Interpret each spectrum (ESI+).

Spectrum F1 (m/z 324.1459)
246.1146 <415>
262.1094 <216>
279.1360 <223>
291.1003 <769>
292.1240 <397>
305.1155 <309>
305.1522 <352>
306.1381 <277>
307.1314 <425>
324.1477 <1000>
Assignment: Tentative composition C16H22NO6+. This ion alone may not settle the call. RT 3.6 min.

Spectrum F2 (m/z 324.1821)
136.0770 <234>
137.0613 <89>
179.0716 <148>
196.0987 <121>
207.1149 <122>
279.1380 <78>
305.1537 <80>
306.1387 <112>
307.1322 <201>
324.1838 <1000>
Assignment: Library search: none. No formula scored well. Small ions: 137.0613 C8H9O2+, 136.0770 C8H10NO+. Commonly read as 136.0770 (tyrosine immonium), though other structures fit. RT 3.4 min.

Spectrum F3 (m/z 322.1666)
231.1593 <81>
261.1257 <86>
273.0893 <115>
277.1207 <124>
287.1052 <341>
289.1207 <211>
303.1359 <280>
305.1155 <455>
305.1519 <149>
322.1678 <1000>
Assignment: Reads as metal adduct ion. (p = 0.53). RT 3.3 min.

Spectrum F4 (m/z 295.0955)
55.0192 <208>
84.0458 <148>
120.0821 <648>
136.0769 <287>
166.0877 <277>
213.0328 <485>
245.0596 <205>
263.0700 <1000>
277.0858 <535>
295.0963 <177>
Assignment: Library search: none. No formula scored well. Precursor loses H2O to 277.0858, CH4O to 263.0700. Small ions: 136.0769 C8H10NO+, 120.0821 C8H10N+. Commonly read as 136.0769 (tyrosine immonium), 120.0821 (phenylalanine immonium), though other structures fit. RT 3.5 min.

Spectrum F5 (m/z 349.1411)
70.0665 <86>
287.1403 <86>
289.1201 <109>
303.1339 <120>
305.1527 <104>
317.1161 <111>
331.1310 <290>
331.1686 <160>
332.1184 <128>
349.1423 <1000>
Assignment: Fragments: 331.1310 C17H19N2O5+, 317.1161 C16H17N2O5+. Tentative composition C17H21N2O6+. (p = 0.81). RT 3.6 min.
Structure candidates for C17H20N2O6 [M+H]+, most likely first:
- O=C(O)C1=CC(=CCNCCc2ccc(O)c(O)c2)CC(C(=O)O)N1, p=0.11
- other, p=0.89

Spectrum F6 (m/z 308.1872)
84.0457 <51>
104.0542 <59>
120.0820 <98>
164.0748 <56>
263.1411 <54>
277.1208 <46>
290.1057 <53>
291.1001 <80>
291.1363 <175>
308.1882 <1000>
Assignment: Tentative composition C17H26NO4+. The call may need more than this one scan. RT 3.6 min.

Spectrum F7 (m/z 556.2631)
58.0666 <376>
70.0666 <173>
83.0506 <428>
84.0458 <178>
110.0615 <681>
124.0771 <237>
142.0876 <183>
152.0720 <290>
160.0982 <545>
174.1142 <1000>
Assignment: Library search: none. Ranked ion formulas (unconfirmed): C23H42NO14+, score 0.21. Small ions: 174.1142 C8H16NO3+, 160.0982 C7H14NO3+, 110.0615 C6H8NO+. RT 3.5 min.

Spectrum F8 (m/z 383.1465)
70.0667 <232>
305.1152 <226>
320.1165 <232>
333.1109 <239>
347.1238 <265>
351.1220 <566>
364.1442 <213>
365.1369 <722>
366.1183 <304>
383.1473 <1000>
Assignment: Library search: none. No formula scored well. Precursor loses H2O to 365.1369, CH4O to 351.1220. RT 3.5 min.

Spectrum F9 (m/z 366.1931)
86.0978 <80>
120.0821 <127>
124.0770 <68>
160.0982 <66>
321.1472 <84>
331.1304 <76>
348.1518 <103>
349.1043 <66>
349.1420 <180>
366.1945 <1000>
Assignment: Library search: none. No formula scored well. Small ions: 160.0982 C7H14NO3+, 124.0770 C7H10NO+, 120.0821 C8H10N+. Commonly read as 120.0821 (phenylalanine immonium), though other structures fit. RT 3.4 min.

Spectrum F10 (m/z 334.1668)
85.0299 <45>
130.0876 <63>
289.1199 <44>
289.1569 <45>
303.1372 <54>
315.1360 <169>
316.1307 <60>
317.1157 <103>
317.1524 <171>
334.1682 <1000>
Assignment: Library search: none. No formula scored well. Small ions: 130.0876 C6H12NO2+. RT 3.5 min.

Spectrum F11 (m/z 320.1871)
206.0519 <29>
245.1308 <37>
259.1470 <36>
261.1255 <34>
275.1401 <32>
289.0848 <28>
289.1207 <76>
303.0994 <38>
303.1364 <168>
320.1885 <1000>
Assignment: Reads as metal adduct ion. (p = 0.52). RT 3.6 min.

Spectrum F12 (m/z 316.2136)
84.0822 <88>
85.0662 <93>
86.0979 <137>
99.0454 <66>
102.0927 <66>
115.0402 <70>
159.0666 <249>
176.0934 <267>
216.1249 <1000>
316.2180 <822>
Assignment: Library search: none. Ranked ion formulas (unconfirmed): C16H30NO5+, score 0.60. Top candidate: [M+H]+ of C16H29NO5. If C16H30NO5+: fragments: 216.1249 C10H18NO4+, 176.0934 C7H14NO4+, 159.0666 C7H11O4+. RT 3.4 min.

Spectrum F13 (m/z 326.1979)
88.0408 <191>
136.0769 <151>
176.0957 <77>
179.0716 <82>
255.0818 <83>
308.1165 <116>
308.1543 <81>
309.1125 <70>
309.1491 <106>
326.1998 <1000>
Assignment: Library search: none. No formula scored well. Small ions: 136.0769 C8H10NO+. Commonly read as 136.0769 (tyrosine immonium), though other structures fit. RT 3.4 min.

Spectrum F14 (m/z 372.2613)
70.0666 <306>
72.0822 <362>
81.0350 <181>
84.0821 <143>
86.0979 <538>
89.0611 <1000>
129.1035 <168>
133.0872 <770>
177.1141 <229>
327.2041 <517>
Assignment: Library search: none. No formula scored well. Precursor loses C2H7N to 327.2041. Small ions: 129.1035 C6H13N2O+. RT 3.6 min.

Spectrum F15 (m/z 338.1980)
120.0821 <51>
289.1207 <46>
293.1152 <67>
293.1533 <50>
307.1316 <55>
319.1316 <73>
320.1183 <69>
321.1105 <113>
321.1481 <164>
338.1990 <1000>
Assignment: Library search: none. No formula scored well. Small ions: 120.0821 C8H10N+. Commonly read as 120.0821 (phenylalanine immonium), though other structures fit. RT 3.3 min.

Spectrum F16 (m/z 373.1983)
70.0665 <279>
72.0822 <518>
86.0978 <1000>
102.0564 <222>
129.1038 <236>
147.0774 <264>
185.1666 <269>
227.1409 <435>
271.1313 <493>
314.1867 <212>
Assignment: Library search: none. No formula scored well. Precursor loses C6H10O4 to 227.1409. Small ions: 147.0774 C5H11N2O3+, 129.1038 C6H13N2O+, 102.0564 C4H8NO2+. RT 3.5 min.

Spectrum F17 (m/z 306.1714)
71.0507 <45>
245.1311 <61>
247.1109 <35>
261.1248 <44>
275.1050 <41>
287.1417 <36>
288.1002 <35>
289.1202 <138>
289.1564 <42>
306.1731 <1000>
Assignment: Tentative composition C17H24NO4+. RT 3.3 min.

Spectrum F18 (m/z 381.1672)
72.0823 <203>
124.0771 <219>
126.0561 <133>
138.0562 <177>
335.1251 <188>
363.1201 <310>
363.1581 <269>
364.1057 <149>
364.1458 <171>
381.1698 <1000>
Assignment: Tentative composition C18H25N2O7+. This ion alone may not settle the call. (p = 0.74). RT 3.3 min.

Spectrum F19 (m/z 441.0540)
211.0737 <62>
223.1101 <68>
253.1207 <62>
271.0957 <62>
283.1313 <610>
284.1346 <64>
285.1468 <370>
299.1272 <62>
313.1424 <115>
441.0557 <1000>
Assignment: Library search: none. No formula scored well. RT 3.6 min.

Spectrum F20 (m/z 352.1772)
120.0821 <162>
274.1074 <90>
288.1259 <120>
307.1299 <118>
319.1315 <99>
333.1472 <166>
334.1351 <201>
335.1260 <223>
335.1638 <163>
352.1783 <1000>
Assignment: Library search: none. No formula scored well. Small ions: 120.0821 C8H10N+. Commonly read as 120.0821 (phenylalanine immonium), though other structures fit. RT 3.6 min.

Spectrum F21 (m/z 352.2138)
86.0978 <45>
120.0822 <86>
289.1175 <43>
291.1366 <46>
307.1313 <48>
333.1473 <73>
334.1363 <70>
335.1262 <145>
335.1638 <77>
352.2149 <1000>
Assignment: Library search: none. No formula scored well. Small ions: 120.0822 C8H10N+. Commonly read as 120.0822 (phenylalanine immonium), though other structures fit. RT 3.5 min.

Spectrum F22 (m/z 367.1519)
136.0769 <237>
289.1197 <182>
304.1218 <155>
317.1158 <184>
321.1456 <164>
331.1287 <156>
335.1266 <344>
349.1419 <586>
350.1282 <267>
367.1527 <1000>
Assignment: Tentative composition C17H23N2O7+. (p = 0.61). RT 3.7 min.

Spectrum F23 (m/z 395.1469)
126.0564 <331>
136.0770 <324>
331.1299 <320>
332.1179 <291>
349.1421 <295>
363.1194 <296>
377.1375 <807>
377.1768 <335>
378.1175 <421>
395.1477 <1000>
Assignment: Tentative composition C18H23N2O8+. A better scan would help confirm this. (p = 0.77). RT 3.5 min.

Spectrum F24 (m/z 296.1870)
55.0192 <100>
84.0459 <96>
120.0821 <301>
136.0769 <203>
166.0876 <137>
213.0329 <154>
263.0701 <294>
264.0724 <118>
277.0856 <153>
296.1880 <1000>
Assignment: Tentative composition C16H26NO4+. A better scan would help confirm this. RT 3.5 min.

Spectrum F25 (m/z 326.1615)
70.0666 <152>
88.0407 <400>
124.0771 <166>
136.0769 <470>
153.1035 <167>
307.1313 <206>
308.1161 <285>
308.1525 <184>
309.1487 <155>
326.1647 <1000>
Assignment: Tentative composition C16H24NO6+. (p = 0.88). RT 3.4 min.

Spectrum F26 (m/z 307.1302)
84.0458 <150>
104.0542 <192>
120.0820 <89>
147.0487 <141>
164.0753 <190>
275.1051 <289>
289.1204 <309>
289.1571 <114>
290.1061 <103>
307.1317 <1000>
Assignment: Composition C15H19N2O5+; not identified further. A better scan would help confirm this. (p = 0.98). RT 3.5 min.

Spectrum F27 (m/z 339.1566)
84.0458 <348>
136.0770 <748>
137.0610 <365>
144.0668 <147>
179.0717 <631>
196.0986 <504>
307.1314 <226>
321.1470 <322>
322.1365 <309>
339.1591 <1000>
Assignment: Tentatively COC(=O)C(N)CCC(=O)NC(Cc1ccc(O)cc1)C(=O)OC or a related isomer (C16H22N2O6, [M+H]+). (p = 0.52). RT 3.7 min.
Structure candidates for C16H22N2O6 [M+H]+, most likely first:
- COC(=O)C(N)CCC(=O)NC(Cc1ccc(O)cc1)C(=O)OC, p=0.27
- other, p=0.73

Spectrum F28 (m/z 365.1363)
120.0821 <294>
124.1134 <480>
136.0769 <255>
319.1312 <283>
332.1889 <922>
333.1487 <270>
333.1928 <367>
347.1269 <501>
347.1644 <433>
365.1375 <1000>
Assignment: Tentative composition C17H21N2O7+. (p = 0.53). RT 3.6 min.

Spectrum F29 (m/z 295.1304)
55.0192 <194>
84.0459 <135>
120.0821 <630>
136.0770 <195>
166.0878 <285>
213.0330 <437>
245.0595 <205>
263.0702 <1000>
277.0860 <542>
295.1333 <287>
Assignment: Assigned ions: 166.0878 C9H12NO2+, 136.0770 C8H10NO+, 120.0821 C8H10N+, 55.0192 C3H3O+. C14H19N2O5+; most likely C14H18N2O5 as [M+H]+. No structure assigned. RT 3.5 min.

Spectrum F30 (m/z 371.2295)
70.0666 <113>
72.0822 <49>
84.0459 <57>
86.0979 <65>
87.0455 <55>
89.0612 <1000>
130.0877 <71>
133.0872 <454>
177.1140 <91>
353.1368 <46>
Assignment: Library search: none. No formula scored well. Small ions: 130.0877 C6H12NO2+. RT 3.7 min.

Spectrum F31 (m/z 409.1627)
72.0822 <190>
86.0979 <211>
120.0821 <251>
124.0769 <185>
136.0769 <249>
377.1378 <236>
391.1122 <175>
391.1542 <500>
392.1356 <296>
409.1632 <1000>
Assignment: Tentative composition C19H25N2O8+. This ion alone may not settle the call. (p = 0.84). RT 3.7 min.

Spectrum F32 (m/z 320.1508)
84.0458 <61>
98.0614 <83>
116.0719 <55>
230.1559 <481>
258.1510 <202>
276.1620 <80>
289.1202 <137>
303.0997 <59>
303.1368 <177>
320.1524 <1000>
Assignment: Tentative composition C17H22NO5+. A better scan would help confirm this. (p = 0.68). RT 3.3 min.

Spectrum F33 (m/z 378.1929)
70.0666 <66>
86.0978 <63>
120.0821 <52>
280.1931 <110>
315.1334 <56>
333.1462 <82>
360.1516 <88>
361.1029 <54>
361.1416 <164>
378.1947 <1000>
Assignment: Tentative composition C20H28NO6+. (p = 0.57). RT 3.5 min.

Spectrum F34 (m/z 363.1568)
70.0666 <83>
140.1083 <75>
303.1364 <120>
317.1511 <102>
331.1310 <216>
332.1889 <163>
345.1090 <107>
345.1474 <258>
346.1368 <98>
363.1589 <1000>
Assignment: Tentative composition C18H23N2O6+. A better scan would help confirm this. (p = 0.79). RT 3.6 min.

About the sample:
Listed for the study as a whole: Synechococcus, environmental samples
Acquired on: Q Exactive
Sample metadata: method: Pos mode, MS2
Dataset: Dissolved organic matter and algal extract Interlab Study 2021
